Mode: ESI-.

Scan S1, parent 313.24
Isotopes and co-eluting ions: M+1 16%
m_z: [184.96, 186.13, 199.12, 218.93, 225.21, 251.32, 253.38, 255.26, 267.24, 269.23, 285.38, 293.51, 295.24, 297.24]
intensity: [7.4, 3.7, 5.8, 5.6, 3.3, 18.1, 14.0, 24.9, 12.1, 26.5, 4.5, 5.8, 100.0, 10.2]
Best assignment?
Ion formula probably C18H33O4-. This spectrum alone may not be enough to confirm it. tR 4676 s. Energy setting: 35.

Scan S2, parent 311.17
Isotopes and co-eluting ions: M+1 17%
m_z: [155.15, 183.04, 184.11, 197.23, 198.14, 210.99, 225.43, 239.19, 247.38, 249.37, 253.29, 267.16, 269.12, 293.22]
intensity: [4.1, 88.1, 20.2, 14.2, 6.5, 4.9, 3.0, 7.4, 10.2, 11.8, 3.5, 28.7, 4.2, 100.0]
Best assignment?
Ion formula probably C17H27O3S-. This spectrum alone may not be enough to confirm it. tR 4732 s. Energy setting: 35.

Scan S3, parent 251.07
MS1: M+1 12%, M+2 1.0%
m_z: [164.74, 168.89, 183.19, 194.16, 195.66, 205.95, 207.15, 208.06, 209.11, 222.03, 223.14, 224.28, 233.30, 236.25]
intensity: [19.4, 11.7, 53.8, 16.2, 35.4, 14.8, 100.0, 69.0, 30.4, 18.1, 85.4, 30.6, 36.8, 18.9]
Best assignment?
Ion formula probably C16H11O3-. This scan alone may not settle the call. tR 4473 s. Energy setting: 35.

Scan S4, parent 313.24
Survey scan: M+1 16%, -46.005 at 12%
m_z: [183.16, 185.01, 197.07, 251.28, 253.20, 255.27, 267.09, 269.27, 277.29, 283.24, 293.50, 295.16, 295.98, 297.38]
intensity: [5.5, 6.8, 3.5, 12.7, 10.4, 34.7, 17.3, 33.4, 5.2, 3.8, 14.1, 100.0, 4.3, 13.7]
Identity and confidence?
Ion formula probably C18H33O4-. This spectrum alone may not be enough to confirm it. tR 4679 s. Energy setting: 35.

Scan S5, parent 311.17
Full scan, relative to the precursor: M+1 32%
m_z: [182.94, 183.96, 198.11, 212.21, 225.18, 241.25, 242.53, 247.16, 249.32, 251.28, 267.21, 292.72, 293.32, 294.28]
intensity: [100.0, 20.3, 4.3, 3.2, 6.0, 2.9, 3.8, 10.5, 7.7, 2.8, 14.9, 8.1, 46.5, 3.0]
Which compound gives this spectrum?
Ion formula probably C17H27O3S-. This spectrum alone may not be enough to confirm it. tR 4464 s. Energy setting: 35.

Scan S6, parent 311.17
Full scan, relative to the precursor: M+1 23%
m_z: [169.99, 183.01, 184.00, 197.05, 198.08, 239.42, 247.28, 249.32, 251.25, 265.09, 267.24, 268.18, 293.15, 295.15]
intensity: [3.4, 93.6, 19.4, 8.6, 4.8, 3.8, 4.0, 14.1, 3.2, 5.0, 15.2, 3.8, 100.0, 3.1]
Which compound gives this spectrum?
Ion formula probably C17H27O3S-. This spectrum alone may not be enough to confirm it. tR 4729 s. Energy setting: 35.

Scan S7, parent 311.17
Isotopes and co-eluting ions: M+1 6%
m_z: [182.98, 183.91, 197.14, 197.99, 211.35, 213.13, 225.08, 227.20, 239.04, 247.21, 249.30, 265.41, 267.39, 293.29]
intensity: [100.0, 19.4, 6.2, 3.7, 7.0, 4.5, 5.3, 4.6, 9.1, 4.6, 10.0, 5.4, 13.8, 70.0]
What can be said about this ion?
Ion formula probably C17H27O3S-. This spectrum alone may not be enough to confirm it. tR 4551 s. Energy setting: 35.

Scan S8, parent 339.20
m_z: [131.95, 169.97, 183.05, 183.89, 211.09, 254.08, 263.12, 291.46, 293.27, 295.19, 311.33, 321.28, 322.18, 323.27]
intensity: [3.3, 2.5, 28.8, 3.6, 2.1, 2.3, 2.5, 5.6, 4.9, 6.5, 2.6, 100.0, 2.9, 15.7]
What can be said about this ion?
Ion formula probably C19H31O3S-. This spectrum alone may not be enough to confirm it. The spectrum may be mixed. tR 4522 s. Energy setting: 35.

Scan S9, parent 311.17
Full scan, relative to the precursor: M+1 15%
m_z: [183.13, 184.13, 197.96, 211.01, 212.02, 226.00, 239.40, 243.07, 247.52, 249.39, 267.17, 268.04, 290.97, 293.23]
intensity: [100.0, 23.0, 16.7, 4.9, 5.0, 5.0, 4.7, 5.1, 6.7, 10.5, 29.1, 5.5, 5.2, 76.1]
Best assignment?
Ion formula probably C17H27O3S-. This spectrum alone may not be enough to confirm it. tR 4489 s. Energy setting: 35.

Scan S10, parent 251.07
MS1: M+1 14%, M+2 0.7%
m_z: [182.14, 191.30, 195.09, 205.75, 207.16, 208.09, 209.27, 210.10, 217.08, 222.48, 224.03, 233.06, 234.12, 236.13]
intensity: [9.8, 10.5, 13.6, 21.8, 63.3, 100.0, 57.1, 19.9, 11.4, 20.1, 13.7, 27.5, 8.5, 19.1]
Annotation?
Ion formula probably C16H11O3-. This scan alone may not settle the call. tR 4479 s. Energy setting: 35.

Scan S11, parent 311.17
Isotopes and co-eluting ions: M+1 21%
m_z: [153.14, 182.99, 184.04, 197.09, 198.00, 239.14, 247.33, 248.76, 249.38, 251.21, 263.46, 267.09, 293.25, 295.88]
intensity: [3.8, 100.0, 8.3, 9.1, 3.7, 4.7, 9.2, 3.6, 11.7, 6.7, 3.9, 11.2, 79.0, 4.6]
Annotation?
Ion formula probably C17H27O3S-. This spectrum alone may not be enough to confirm it. tR 4548 s. Energy setting: 35.

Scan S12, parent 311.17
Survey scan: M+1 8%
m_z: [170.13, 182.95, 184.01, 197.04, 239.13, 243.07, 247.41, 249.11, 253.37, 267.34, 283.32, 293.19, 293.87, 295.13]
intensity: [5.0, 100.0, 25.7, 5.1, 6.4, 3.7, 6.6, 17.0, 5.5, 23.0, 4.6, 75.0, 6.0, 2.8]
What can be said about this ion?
Ion formula probably C17H27O3S-. This spectrum alone may not be enough to confirm it. tR 4643 s. Energy setting: 35.

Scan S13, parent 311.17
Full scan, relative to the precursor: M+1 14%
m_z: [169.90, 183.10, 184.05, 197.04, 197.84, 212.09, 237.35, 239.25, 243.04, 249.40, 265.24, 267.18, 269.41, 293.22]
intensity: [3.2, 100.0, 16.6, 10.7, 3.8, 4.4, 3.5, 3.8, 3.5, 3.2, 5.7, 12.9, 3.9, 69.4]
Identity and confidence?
Ion formula probably C17H27O3S-. This spectrum alone may not be enough to confirm it. tR 4519 s. Energy setting: 35.

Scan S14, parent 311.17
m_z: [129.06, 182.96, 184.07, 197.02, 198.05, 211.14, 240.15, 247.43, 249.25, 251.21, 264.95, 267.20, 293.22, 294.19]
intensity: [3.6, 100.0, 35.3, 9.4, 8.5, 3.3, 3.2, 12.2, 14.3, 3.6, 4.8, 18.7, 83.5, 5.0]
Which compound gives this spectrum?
Ion formula probably C17H27O3S-. This spectrum alone may not be enough to confirm it. tR 4516 s. Energy setting: 35.

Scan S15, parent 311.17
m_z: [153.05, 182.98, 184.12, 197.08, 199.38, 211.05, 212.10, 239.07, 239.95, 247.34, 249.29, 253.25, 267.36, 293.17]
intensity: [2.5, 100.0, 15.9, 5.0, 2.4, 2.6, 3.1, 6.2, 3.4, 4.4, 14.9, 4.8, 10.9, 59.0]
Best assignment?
Ion formula probably C17H27O3S-. This spectrum alone may not be enough to confirm it. tR 4486 s. Energy setting: 35.

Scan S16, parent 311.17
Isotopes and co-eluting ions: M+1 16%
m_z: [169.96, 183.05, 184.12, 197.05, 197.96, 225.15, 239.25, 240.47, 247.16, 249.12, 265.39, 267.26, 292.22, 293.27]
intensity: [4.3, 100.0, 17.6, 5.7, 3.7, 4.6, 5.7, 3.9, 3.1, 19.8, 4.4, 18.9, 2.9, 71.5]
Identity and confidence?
Ion formula probably C17H27O3S-. This spectrum alone may not be enough to confirm it. tR 4673 s. Energy setting: 35.

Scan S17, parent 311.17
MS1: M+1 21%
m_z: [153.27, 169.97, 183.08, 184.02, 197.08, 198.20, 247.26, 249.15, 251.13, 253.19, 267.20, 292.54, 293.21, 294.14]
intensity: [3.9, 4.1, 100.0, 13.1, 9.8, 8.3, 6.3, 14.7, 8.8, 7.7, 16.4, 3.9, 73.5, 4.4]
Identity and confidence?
Ion formula probably C17H27O3S-. This spectrum alone may not be enough to confirm it. tR 4667 s. Energy setting: 35.

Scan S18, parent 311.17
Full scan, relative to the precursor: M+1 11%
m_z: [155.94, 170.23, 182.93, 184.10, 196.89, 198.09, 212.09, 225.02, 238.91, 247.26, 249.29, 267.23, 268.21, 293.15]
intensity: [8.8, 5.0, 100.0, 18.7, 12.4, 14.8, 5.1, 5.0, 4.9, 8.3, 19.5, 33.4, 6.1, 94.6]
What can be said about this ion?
Ion formula probably C17H27O3S-. This spectrum alone may not be enough to confirm it. tR 4577 s. Energy setting: 35.

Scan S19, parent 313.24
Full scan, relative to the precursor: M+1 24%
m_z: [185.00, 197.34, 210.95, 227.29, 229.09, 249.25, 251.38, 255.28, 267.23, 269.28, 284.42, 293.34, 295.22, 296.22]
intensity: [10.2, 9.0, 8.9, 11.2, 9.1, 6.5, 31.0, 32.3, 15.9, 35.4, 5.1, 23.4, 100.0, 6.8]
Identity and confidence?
Ion formula probably C18H33O4-. This spectrum alone may not be enough to confirm it. tR 4705 s. Energy setting: 35.

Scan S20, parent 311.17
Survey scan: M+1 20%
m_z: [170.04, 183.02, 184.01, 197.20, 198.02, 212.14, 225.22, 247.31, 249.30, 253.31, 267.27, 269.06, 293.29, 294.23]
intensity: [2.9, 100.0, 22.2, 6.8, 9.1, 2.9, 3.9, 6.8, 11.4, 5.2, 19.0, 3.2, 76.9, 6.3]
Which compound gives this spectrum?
Ion formula probably C17H27O3S-. This spectrum alone may not be enough to confirm it. tR 4696 s. Energy setting: 35.

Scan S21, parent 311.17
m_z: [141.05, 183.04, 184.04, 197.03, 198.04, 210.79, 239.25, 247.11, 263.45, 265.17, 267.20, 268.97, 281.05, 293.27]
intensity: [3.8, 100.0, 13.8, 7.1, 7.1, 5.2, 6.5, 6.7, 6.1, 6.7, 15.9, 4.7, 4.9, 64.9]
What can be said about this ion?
Ion formula probably C17H27O3S-. This spectrum alone may not be enough to confirm it. tR 4581 s. Energy setting: 35.

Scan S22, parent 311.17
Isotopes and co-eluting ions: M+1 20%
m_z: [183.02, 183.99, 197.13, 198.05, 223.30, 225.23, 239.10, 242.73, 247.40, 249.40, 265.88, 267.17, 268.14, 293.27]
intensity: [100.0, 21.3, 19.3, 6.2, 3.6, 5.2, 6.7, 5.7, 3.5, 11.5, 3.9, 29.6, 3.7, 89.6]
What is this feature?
Ion formula probably C17H27O3S-. This spectrum alone may not be enough to confirm it. tR 4637 s. Energy setting: 35.

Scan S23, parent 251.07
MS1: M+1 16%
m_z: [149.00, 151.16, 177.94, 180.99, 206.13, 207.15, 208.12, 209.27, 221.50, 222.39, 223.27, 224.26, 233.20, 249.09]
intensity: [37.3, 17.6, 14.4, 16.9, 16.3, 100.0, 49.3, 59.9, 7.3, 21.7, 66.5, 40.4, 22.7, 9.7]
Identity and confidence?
Ion formula probably C16H11O3-. This scan alone may not settle the call. tR 4476 s. Energy setting: 35.

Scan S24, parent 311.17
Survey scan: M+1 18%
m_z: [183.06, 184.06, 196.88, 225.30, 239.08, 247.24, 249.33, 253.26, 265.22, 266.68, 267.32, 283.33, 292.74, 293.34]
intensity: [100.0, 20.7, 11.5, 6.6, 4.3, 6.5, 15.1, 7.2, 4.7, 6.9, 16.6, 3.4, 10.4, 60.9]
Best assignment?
Ion formula probably C17H27O3S-. This spectrum alone may not be enough to confirm it. tR 4613 s. Energy setting: 35.

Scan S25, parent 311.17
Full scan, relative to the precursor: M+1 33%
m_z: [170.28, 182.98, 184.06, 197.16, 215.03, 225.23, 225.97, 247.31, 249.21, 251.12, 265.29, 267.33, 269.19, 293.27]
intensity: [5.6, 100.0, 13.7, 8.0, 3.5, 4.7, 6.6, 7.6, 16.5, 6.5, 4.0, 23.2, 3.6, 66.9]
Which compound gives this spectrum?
Ion formula probably C17H27O3S-. This spectrum alone may not be enough to confirm it. tR 4607 s. Energy setting: 35.

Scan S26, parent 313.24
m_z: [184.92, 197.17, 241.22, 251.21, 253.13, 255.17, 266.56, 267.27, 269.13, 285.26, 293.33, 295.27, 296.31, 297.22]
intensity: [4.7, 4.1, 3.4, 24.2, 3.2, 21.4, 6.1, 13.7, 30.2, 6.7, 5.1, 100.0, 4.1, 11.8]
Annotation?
Ion formula probably C18H33O4-. This spectrum alone may not be enough to confirm it. tR 4713 s. Energy setting: 35.

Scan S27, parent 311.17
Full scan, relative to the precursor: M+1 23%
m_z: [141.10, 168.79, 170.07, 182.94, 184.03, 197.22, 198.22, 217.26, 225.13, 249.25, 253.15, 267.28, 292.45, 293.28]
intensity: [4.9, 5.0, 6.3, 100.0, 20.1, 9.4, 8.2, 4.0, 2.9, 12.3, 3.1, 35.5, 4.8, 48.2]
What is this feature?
Ion formula probably C17H27O3S-. This spectrum alone may not be enough to confirm it. tR 4457 s. Energy setting: 35.

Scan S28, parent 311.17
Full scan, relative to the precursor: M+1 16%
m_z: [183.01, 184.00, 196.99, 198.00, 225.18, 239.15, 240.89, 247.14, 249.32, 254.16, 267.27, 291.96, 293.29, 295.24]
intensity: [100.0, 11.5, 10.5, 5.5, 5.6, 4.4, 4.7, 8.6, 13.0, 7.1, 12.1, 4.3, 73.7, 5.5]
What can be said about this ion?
Ion formula probably C17H27O3S-. This spectrum alone may not be enough to confirm it. tR 4699 s. Energy setting: 35.

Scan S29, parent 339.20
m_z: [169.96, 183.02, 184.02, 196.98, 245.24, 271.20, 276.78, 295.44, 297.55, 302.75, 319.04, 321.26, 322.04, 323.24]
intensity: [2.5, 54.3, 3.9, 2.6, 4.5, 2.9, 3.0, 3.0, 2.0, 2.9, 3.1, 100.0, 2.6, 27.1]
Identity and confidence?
Ion formula probably C19H31O3S-. This spectrum alone may not be enough to confirm it. The spectrum may be mixed. tR 4561 s. Energy setting: 35.

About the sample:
Mass spectrometer: LTQ-FT (Thermo Fisher Scientific)
Run details: a blank or control run
Project: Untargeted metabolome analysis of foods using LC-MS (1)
